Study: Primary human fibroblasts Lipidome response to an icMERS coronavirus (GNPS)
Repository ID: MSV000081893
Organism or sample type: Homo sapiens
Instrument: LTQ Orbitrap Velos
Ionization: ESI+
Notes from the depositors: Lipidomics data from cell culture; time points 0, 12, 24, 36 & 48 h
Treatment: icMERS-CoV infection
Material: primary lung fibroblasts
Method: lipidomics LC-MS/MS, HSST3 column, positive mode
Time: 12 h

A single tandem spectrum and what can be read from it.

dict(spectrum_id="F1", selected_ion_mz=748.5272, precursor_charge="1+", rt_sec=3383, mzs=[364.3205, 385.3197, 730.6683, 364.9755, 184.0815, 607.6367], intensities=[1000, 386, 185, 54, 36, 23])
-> Tentatively the lipid PE 38:5 (C43H76NO8P, [M+H-H2O]+). Confidence 0.62.
Peak formulas, by exact mass: 364.3205 = C23H42NO2+
